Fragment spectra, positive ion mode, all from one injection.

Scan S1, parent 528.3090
83.086 3 C6H11+
96.094 2
121.099 2
129.067 3
143.086 4 C11H11+
147.113 2
184.075 4 C12H10NO+
216.062 3 C5H15NO6P+
243.183 2
313.253 5 C22H33O+
356.296 4 C24H38NO+
357.302 3 C24H39NO+•
362.738 2
385.275 6 C25H37O3+
386.271 3 C24H36NO3+
387.288 18 C25H39O3+
387.352 2
388.290 6
389.284 2
390.312 2
485.270 2
505.216 2
510.290 12
511.311 7
518.245 2
525.909 2
526.307 10
528.309 100
What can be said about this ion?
Tentative composition C27H47NO7P+. Class: Glycerophospholipids. (p = 0.64). RT 8.4 min.

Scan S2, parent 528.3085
91.052 3
93.069 5 C7H9+
98.984 3 H4O4P+
131.083 5
133.103 3
171.115 3
184.074 7
198.052 3 C5H13NO5P+
223.884 2
276.015 3
341.311 3
354.278 4
356.296 12 C24H38NO+
362.758 3
385.271 4 C18H42O6P+
387.289 30 C25H39O3+
388.291 7
389.300 9
449.199 3
468.263 3
485.273 3
489.160 2
492.240 4
510.242 4
510.298 14 C27H45NO6P+
516.771 3
526.292 12
528.308 100 precursor
Identity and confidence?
Tentative composition C27H47NO7P+. Class: Glycerophospholipids. (p = 0.81). RT 8.4 min.

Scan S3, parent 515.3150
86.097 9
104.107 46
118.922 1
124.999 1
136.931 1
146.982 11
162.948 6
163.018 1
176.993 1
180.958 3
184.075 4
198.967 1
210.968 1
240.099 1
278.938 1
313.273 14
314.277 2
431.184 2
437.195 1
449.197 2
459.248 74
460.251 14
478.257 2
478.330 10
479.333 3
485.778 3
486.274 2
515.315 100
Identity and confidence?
Unknown. RT 8.5 min.

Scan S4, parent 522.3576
104.109 4
124.998 4
155.015 2
166.068 1
184.074 100 C5H15NO4P+
185.079 8
258.113 2
260.113 2
329.985 2
337.273 2
339.291 10
341.309 2
344.652 1
347.200 2
385.300 3
433.038 3
440.777 3
446.748 2
458.659 2
481.340 2
481.914 2
500.427 2
506.300 2
508.611 2
511.274 1
519.327 4
520.334 3
522.354 62 precursor
Which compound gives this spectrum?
Ion formula C26H53NO7P+; adduct and structure open. Class: Glycerophospholipids. This scan alone may not settle the call. (p = 0.98). RT 8.6 min.

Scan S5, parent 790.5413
81.068 4
91.048 7
125.001 8
131.086 5 C10H11+
166.063 4 C5H13NO3P+
184.074 91 C5H15NO4P+
265.255 16
308.292 6
339.285 7
341.302 4
352.298 5
443.255 5 C23H40O6P+
472.017 4
522.376 4
603.526 6
605.543 43
606.548 11
607.554 7
649.518 100 C43H69O4+
650.525 35 C39H73NO4P+
651.525 9
680.819 5
786.602 6
787.514 7
787.599 11
788.509 4
788.592 7
790.542 66 precursor
Best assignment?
Tentative composition C45H77NO8P+. Class: Glycerophospholipids. This scan alone may not settle the call. (p = 0.87). RT 8.6 min.

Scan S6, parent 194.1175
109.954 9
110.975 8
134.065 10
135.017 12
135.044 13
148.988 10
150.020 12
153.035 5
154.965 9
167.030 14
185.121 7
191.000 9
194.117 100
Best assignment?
Tentative composition C11H16NO2+. RT 8.6 min.

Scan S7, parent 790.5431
86.097 6 C5H12N+
95.084 5
117.071 5
123.117 5 C9H15+
125.000 6 C2H6O4P+
131.085 13 C10H11+
149.132 4
167.087 4
184.073 71 C5H15NO4P+
185.079 7
247.248 4
265.256 4
339.287 17 C21H39O3+
603.532 6 C39H71O4+
604.712 4
605.549 40 C39H73O4+
606.553 15
649.521 100 C43H69O4+
650.521 46
651.525 15
652.536 5
749.347 4
786.600 22
787.609 15
788.546 5
788.616 4
788.668 11
790.535 61 precursor
Identity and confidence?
Tentative composition C45H77NO8P+. This scan alone may not settle the call. (p = 0.83). RT 8.6 min.

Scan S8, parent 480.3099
79.055 7
104.107 90 C5H14NO+
105.111 17
125.001 25
166.063 13 C5H13NO3P+
184.073 76 C5H15NO4P+
186.008 7
201.007 5
242.274 5
247.241 7 C18H31+
259.165 5
277.264 5
284.269 5
308.298 12
310.272 5 C19H36NO2+
339.291 100
340.295 31
343.169 6
386.725 10
411.235 6
419.269 7
441.231 5
443.171 5
455.751 5
462.299 31 C23H45NO6P+
463.305 9
471.767 5
480.309 100 precursor
Identity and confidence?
Ion formula C23H47NO7P+; adduct and structure open. Class: Glycerophospholipids. (p = 1.00). RT 8.7 min.

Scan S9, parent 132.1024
74.991 5
80.007 6
86.014 7
86.097 88 C5H12N+
90.051 7
107.015 6
113.017 5
113.966 13
115.050 6
115.963 7
122.026 9
126.958 4
132.102 100 precursor
What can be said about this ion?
Tentatively Leucine, CC(C)CC(N)C(=O)O or a related isomer (C6H13NO2, [M+H]+). Class: Carboxylic acids and derivatives. This scan alone may not settle the call. (p = 0.52). RT 8.7 min.
Ranked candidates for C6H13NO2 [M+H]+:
52% Leucine, CC(C)CC(N)C(=O)O
6% Isoleucine, CCC(C)C(N)C(=O)O
42% other

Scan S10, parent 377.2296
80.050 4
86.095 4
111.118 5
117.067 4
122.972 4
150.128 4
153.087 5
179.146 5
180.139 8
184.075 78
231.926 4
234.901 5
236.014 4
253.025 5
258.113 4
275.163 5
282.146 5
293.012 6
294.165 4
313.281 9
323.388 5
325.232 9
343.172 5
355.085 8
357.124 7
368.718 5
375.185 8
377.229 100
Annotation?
Unassigned. RT 8.7 min.

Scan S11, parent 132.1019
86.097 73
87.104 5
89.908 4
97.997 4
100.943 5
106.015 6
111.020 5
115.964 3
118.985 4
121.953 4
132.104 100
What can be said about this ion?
Ranked ion formulas (unconfirmed): C6H14NO2+ (score 0.38, explains 39%). Losses from the precursor: CH2O2 to 86.097. RT 8.7 min.

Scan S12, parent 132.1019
86.097 100 C5H12N+
87.101 10
89.000 4
98.022 4
106.014 6
113.961 4
115.966 3
116.072 5
121.966 8
132.101 56 precursor
Which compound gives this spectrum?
Tentatively Leucine, CC(C)CC(N)C(=O)O or a related isomer (C6H13NO2, [M+H]+). Class: Carboxylic acids and derivatives. This scan alone may not settle the call. (p = 0.60). RT 8.7 min.
Ranked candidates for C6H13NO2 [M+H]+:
60% Leucine, CC(C)CC(N)C(=O)O
5% Isoleucine, CCC(C)C(N)C(=O)O
35% other

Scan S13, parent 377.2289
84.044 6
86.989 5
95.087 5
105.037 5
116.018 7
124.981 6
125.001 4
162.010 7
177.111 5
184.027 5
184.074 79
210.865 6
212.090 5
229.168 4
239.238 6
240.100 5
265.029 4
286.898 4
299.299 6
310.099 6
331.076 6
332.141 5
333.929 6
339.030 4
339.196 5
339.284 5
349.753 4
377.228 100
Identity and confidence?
Ranked ion formulas (unconfirmed): C17H33N2O7+ (score 0.10, explains 43%). RT 8.7 min.

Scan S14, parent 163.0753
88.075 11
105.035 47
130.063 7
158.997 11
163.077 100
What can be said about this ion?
Tentative composition C10H11O2+. May be an in-source fragment. RT 8.8 min.

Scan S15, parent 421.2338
80.953 2
123.071 2
135.083 2
146.982 19 C2H5NaO4P+
162.949 2
177.068 2
199.143 4
203.045 3 C6H13NaO4P+
216.185 2
221.065 2
237.074 2
264.270 3
307.144 2
321.143 24 C12H27NaO6P+
334.179 3
343.197 3
344.200 2
359.171 2
362.267 3
370.672 2
371.271 3
371.801 3
374.165 2
389.265 3
390.185 2
391.257 2
419.206 3
421.231 100 precursor
What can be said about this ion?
[M+Na]+ of C18H39O7P; best candidate, uncertain: Tri(butoxyethyl)phosphate, CCCCOCCOP(=O)(OCCOCCCC)OCCOCCCC. Class: Organic phosphoric acids and derivatives. (p = 0.56). RT 8.8 min.
Ranked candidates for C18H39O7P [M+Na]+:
61% Tri(butoxyethyl)phosphate, CCCCOCCOP(=O)(OCCOCCCC)OCCOCCCC
39% other

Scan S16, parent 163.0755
105.034 49 C7H5O+
106.035 8
127.974 2
163.076 100 precursor
Best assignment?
Ion C10H11O2+, likely [M+H]+ of C10H10O2; structure open. (p = 0.86). RT 8.8 min.
Ranked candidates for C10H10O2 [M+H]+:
33% Allyl benzoate, C=CCOC(=O)c1ccccc1
11% Benzoylacetone, CC(=O)CC(=O)c1ccccc1
5% 1-(7-methoxycyclohepta-1,3,4,6-tetraen-1-yl)ethanone, COC1=CC=C=CC=C1C(C)=O
51% other

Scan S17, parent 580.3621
124.998 4
149.059 2
173.821 2
184.074 100 C5H15NO4P+
185.079 7
189.055 2
201.117 2
217.052 2
219.796 2
240.247 2
274.139 2
280.104 2
308.085 3
357.231 2
365.136 2
367.195 2
397.293 2
398.875 2
401.951 2
428.910 2
479.976 2
488.765 2
507.309 2
559.309 2
571.806 2
576.811 2
577.510 2
580.364 56 precursor
Best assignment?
Tentative composition C28H55NO9P+. Class: Glycerophospholipids. (p = 0.80). RT 8.8 min.

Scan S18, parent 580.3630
86.096 3
125.000 2
167.014 1
170.031 1
184.074 100 C5H15NO4P+
185.074 4
190.137 2
191.011 1
240.089 1
277.103 1
308.083 1
315.379 1
317.326 1
339.296 2
340.295 1
362.271 1
424.758 1
499.291 1
516.837 1
555.580 1
558.012 1
558.251 1
577.320 3
578.020 1
580.363 34 precursor
What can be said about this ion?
Ion C28H55NO9P+, likely [M+H]+ of C28H54NO9P; structure open. Class: Glycerophospholipids. (p = 0.89). RT 8.9 min.

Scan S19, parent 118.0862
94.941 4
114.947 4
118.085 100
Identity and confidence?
Tentative composition C5H12NO2+. RT 8.9 min.

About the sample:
Mass spectrometer: maXis
Run details: run type: pooled QC
Dataset: CalTech murine model autism study
MassIVE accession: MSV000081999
